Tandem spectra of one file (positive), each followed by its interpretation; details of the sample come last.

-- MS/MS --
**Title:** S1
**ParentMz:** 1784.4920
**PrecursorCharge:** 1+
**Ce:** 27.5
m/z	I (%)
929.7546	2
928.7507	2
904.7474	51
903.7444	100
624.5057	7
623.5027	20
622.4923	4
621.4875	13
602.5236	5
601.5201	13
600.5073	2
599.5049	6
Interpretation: Best ion formula, uncertain: C114H200NaO12+. Another ion of the same compound would help confirm this. Much of the strong signal is not assigned to this ion. tR 1222 s.

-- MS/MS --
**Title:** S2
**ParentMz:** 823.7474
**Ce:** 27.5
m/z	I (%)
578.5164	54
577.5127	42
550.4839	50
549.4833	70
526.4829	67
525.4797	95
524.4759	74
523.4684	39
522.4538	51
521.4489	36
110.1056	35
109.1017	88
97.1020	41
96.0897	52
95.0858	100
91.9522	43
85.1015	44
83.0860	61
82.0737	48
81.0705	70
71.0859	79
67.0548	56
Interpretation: Best ion formula, uncertain: C50H99N2O6+. Another ion of the same compound would help confirm this. (p = 0.60). tR 1220 s.
Assigned peaks: 67.0548 = C5H7+; 71.0859 = C5H11+; 81.0705 = C6H9+; 83.0860 = C6H11+; 85.1015 = C6H13+; 95.0858 = C7H11+; 97.1020 = C7H13+; 109.1017 = C8H13+; 522.4538 = C32H60NO4+; 526.4829 = C32H64NO4+; 549.4833 = C30H65N2O6+; 550.4839 = C34H64NO4+; 577.5127 = C32H69N2O6+; 578.5164 = C36H68NO4+

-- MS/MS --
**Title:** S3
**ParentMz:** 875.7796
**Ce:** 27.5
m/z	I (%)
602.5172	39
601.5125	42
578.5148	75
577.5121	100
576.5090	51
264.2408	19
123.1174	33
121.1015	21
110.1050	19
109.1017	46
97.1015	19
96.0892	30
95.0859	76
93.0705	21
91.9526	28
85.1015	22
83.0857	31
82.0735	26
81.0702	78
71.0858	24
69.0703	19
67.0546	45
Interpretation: Best ion formula, uncertain: C54H103N2O6+. Another ion of the same compound would help confirm this. (p = 0.76). tR 1225 s.
Assigned peaks: 67.0546 = C5H7+; 69.0703 = C5H9+; 71.0858 = C5H11+; 81.0702 = C6H9+; 83.0857 = C6H11+; 85.1015 = C6H13+; 93.0705 = C7H9+; 95.0859 = C7H11+; 97.1015 = C7H13+; 109.1017 = C8H13+; 121.1015 = C9H13+; 123.1174 = C9H15+; 578.5148 = C36H68NO4+; 601.5125 = C34H69N2O6+; 602.5172 = C38H68NO4+

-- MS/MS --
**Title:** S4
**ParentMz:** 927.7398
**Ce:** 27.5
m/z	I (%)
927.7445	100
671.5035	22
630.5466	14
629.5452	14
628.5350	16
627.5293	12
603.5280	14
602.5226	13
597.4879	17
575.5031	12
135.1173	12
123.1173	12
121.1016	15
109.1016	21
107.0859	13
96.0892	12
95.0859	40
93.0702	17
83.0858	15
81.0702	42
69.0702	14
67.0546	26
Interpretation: Best ion formula, uncertain: C59H100NaO6+. The spectrum may be mixed. tR 1227 s.
Assigned peaks: 67.0546 = C5H7+; 69.0702 = C5H9+; 81.0702 = C6H9+; 83.0858 = C6H11+; 93.0702 = C7H9+; 95.0859 = C7H11+; 107.0859 = C8H11+; 109.1016 = C8H13+; 121.1016 = C9H13+; 123.1173 = C9H15+; 135.1173 = C10H15+; 629.5452 = C39H74NaO4+; 671.5035 = C43H68NaO4+; 927.7445 = C59H100NaO6+ precursor

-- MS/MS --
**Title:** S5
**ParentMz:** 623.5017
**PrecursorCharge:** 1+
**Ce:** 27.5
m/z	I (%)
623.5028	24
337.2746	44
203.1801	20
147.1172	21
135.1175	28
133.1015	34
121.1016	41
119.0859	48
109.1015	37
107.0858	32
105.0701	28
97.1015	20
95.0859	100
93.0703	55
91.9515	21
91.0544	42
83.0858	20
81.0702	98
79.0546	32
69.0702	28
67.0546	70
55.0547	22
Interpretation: Best ion formula, uncertain: C41H67O4+. tR 1220 s.
Assigned peaks: 55.0547 = C4H7+; 67.0546 = C5H7+; 69.0702 = C5H9+; 79.0546 = C6H7+; 81.0702 = C6H9+; 83.0858 = C6H11+; 91.0544 = C7H7+; 93.0703 = C7H9+; 95.0859 = C7H11+; 97.1015 = C7H13+; 105.0701 = C8H9+; 107.0858 = C8H11+; 109.1015 = C8H13+; 119.0859 = C9H11+; 121.1016 = C9H13+; 133.1015 = C10H13+; 135.1175 = C10H15+; 147.1172 = C11H15+; 203.1801 = C15H23+; 337.2746 = C21H37O3+; 623.5028 = C41H67O4+ precursor

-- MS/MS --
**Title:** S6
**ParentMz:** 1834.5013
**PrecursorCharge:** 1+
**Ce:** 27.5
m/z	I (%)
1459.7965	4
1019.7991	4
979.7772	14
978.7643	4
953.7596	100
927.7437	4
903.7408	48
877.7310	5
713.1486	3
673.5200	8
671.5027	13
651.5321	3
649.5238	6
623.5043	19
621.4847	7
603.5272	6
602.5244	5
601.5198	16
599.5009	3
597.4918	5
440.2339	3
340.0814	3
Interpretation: Best ion formula, uncertain: C120H201O12+. Another ion of the same compound would help confirm this. Much of the strong signal is not assigned to this ion. tR 1223 s.

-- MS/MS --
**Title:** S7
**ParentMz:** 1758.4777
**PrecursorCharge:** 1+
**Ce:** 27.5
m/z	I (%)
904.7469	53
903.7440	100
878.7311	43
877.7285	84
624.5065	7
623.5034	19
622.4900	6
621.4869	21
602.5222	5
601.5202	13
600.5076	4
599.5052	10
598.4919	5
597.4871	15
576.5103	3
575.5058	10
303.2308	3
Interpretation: Best ion formula, uncertain: C114H197O12+. Another ion of the same compound would help confirm this. Much of the strong signal is not assigned to this ion. tR 1225 s.

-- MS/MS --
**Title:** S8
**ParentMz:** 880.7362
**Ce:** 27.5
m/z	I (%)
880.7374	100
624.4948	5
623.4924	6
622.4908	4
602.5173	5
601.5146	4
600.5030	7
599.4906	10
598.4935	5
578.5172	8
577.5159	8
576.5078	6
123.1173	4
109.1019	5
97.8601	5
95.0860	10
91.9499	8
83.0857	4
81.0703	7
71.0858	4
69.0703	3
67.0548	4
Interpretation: Best ion formula, uncertain: C56H98NO6+. This scan alone may not settle the call. (p = 0.76). tR 1225 s.
Assigned peaks: 67.0548 = C5H7+; 69.0703 = C5H9+; 71.0858 = C5H11+; 81.0703 = C6H9+; 83.0857 = C6H11+; 95.0860 = C7H11+; 109.1019 = C8H13+; 123.1173 = C9H15+; 578.5172 = C36H68NO4+; 600.5030 = C38H66NO4+; 602.5173 = C38H68NO4+; 880.7374 = C56H98NO6+ precursor

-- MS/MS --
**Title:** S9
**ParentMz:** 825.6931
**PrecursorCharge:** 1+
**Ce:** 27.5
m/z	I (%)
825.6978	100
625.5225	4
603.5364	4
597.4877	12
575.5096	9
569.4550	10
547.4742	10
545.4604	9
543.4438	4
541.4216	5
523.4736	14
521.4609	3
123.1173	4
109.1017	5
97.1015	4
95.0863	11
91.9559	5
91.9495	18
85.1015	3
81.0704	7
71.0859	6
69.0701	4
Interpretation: Ion formula C51H94NaO6+; adduct and structure open. Class: Glycerolipids. (p = 0.93). tR 1220 s.
Assigned peaks: 69.0701 = C5H9+; 71.0859 = C5H11+; 81.0704 = C6H9+; 85.1015 = C6H13+; 95.0863 = C7H11+; 97.1015 = C7H13+; 109.1017 = C8H13+; 123.1173 = C9H15+; 521.4609 = C33H61O4+; 541.4216 = C33H58NaO4+; 545.4604 = C35H61O4+; 569.4550 = C35H62NaO4+; 575.5096 = C37H67O4+; 597.4877 = C37H66NaO4+; 625.5225 = C39H70NaO4+; 825.6978 = C51H94NaO6+ precursor

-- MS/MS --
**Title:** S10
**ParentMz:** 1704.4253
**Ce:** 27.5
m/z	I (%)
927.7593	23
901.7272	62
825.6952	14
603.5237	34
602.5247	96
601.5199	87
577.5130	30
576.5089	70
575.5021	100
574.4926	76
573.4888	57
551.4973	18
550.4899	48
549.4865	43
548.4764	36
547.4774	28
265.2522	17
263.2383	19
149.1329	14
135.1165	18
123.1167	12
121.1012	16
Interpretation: Best ion formula, uncertain: C108H192NaO12+. Another ion of the same compound would help confirm this. Much of the strong signal is not assigned to this ion. tR 1217 s.

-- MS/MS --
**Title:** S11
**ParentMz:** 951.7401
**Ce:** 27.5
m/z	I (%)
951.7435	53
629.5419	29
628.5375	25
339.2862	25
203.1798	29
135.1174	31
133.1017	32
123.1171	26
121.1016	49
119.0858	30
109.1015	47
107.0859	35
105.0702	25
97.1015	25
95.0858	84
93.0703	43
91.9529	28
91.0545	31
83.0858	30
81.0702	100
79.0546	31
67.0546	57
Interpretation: Best ion formula, uncertain: C61H100NaO6+. The spectrum may be mixed. tR 1218 s.
Assigned peaks: 67.0546 = C5H7+; 79.0546 = C6H7+; 81.0702 = C6H9+; 83.0858 = C6H11+; 91.0545 = C7H7+; 93.0703 = C7H9+; 95.0858 = C7H11+; 97.1015 = C7H13+; 105.0702 = C8H9+; 107.0859 = C8H11+; 109.1015 = C8H13+; 119.0858 = C9H11+; 121.1016 = C9H13+; 123.1171 = C9H15+; 133.1017 = C10H13+; 135.1174 = C10H15+; 203.1798 = C15H23+; 339.2862 = C19H40NaO3+; 951.7435 = C61H100NaO6+ precursor

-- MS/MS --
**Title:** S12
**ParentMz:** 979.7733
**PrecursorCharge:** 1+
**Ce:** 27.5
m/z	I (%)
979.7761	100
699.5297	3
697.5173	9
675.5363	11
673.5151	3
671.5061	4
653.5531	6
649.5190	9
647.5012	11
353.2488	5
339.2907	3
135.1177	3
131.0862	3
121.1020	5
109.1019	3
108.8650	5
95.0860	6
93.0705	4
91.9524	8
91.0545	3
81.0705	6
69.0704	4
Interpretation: Best ion formula, uncertain: C63H104NaO6+. tR 1227 s.
Assigned peaks: 69.0704 = C5H9+; 81.0705 = C6H9+; 91.0545 = C7H7+; 93.0705 = C7H9+; 95.0860 = C7H11+; 109.1019 = C8H13+; 121.1020 = C9H13+; 131.0862 = C10H11+; 135.1177 = C10H15+; 673.5151 = C43H70NaO4+; 699.5297 = C45H72NaO4+; 979.7761 = C63H104NaO6+ precursor

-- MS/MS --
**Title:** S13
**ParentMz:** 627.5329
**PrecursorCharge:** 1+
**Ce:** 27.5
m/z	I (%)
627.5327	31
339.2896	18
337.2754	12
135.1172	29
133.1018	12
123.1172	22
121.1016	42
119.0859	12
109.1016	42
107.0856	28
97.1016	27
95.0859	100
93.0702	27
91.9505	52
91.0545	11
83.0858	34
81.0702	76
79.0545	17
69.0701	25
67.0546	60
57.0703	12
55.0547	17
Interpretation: C41H71O4+; most likely C41H72O5 as [M+H-H2O]+. No structure assigned. Class: Glycerolipids. (p = 0.85). tR 1220 s.
Assigned peaks: 55.0547 = C4H7+; 57.0703 = C4H9+; 67.0546 = C5H7+; 69.0701 = C5H9+; 79.0545 = C6H7+; 81.0702 = C6H9+; 83.0858 = C6H11+; 91.0545 = C7H7+; 93.0702 = C7H9+; 95.0859 = C7H11+; 97.1016 = C7H13+; 107.0856 = C8H11+; 109.1016 = C8H13+; 119.0859 = C9H11+; 121.1016 = C9H13+; 123.1172 = C9H15+; 133.1018 = C10H13+; 135.1172 = C10H15+; 337.2754 = C21H37O3+; 339.2896 = C21H39O3+; 627.5327 = C41H71O4+ precursor

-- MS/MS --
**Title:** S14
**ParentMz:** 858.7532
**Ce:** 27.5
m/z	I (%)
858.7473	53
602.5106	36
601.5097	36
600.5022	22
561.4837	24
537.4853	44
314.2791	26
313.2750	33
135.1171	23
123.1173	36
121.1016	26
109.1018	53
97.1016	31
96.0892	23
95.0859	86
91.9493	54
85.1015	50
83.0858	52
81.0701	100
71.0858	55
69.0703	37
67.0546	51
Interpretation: Low-mass fragments fit 135.1171 C10H15+, 123.1173 C9H15+, 121.1016 C9H13+, 109.1018 C8H13+, 97.1016 C7H13+, 95.0859 C7H11+, 85.1015 C6H13+, 83.0858 C6H11+, 81.0701 C6H9+, 71.0858 C5H11+, 69.0703 C5H9+, 67.0546 C5H7+. No confident formula. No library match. tR 1225 s.

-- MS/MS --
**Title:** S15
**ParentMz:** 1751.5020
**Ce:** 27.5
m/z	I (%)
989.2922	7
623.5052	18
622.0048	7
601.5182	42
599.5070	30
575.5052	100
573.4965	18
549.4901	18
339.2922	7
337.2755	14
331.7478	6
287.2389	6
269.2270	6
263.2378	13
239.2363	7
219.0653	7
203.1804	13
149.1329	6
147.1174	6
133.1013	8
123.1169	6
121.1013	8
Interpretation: Ion formula C112H200NO12+; adduct and structure open. Another ion of the same compound would help confirm this. Much of the strong signal is not assigned to this ion. tR 1220 s.

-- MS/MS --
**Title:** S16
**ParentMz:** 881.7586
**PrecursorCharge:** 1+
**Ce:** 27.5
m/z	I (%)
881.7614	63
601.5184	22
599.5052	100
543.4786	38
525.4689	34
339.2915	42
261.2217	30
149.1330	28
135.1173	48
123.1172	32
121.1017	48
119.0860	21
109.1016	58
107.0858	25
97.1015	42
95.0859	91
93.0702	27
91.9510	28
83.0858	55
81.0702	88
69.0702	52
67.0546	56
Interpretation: Best ion formula, uncertain: C57H101O6+. tR 1222 s.
Assigned peaks: 67.0546 = C5H7+; 69.0702 = C5H9+; 81.0702 = C6H9+; 83.0858 = C6H11+; 93.0702 = C7H9+; 95.0859 = C7H11+; 97.1015 = C7H13+; 107.0858 = C8H11+; 109.1016 = C8H13+; 119.0860 = C9H11+; 121.1017 = C9H13+; 123.1172 = C9H15+; 135.1173 = C10H15+; 149.1330 = C11H17+; 261.2217 = C18H29O+; 339.2915 = C21H39O3+; 525.4689 = C36H61O2+; 543.4786 = C36H63O3+; 599.5052 = C39H67O4+; 601.5184 = C39H69O4+; 881.7614 = C57H101O6+ precursor

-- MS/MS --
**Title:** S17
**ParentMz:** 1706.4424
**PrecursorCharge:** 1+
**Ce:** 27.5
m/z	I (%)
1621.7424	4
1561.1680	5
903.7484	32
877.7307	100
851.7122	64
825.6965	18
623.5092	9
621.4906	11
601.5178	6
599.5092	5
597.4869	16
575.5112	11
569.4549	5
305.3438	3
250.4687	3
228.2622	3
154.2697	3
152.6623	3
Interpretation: Best ion formula, uncertain: C110H193O12+. Another ion of the same compound would help confirm this. Much of the strong signal is not assigned to this ion. tR 1223 s.

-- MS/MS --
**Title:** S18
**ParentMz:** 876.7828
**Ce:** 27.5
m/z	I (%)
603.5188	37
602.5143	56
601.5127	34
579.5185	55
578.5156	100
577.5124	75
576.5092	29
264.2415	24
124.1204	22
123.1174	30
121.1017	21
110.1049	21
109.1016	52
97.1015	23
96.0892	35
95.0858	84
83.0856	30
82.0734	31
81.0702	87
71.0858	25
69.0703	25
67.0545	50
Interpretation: Low-mass fragments fit 123.1174 C9H15+, 121.1017 C9H13+, 109.1016 C8H13+, 97.1015 C7H13+, 95.0858 C7H11+, 83.0856 C6H11+, 81.0702 C6H9+, 71.0858 C5H11+, 69.0703 C5H9+, 67.0545 C5H7+. No confident formula. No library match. tR 1225 s.

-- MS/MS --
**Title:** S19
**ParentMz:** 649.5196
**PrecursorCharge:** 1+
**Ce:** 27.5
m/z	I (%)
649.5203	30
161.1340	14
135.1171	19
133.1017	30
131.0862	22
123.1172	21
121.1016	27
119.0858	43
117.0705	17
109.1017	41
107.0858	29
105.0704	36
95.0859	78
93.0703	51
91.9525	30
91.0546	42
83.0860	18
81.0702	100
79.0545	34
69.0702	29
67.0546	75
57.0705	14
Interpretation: C43H69O4+; most likely C43H70O5 as [M+H-H2O]+. No structure assigned. Class: Glycerolipids. (p = 0.87). tR 1225 s.
Assigned peaks: 57.0705 = C4H9+; 67.0546 = C5H7+; 69.0702 = C5H9+; 79.0545 = C6H7+; 81.0702 = C6H9+; 83.0860 = C6H11+; 91.0546 = C7H7+; 93.0703 = C7H9+; 95.0859 = C7H11+; 105.0704 = C8H9+; 107.0858 = C8H11+; 109.1017 = C8H13+; 117.0705 = C9H9+; 119.0858 = C9H11+; 121.1016 = C9H13+; 123.1172 = C9H15+; 131.0862 = C10H11+; 133.1017 = C10H13+; 135.1171 = C10H15+; 161.1340 = C12H17+; 649.5203 = C43H69O4+ precursor

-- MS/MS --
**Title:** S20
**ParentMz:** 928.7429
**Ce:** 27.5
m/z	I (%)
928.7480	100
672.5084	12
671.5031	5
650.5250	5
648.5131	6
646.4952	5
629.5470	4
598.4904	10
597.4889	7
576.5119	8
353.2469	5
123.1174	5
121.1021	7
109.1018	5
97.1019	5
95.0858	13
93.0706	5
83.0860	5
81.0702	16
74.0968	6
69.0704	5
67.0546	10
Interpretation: Best ion formula, uncertain: C59H100NaO6+. tR 1227 s.

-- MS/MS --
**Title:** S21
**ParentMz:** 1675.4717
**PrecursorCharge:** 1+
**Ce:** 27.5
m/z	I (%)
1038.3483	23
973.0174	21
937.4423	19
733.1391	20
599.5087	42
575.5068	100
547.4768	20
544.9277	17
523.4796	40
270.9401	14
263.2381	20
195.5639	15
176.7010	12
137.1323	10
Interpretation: Ion formula C106H196NO12+; adduct and structure open. Another ion of the same compound would help confirm this. Much of the strong signal is not assigned to this ion. tR 1225 s.

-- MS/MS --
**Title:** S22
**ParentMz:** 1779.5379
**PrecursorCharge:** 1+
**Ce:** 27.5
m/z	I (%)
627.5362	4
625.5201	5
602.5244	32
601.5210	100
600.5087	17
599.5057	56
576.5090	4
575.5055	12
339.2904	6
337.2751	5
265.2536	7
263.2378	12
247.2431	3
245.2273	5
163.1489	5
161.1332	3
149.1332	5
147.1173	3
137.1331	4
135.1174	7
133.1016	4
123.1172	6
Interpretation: Ion formula C114H204NO12+; adduct and structure open. Another ion of the same compound would help confirm this. Much of the strong signal is not assigned to this ion. tR 1227 s.

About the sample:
Source: Mus musculus
Acquired on: Thermo Q Exactive Orbitrap
Medium: high-fat diet
Treatment: vehicle
Material: blood plasma
Sample: diet: HFD; chromatography: Reversed phase; Thermo Acclaim C30 (150 x 2.1mm,3um); sample source: Plasma
Project: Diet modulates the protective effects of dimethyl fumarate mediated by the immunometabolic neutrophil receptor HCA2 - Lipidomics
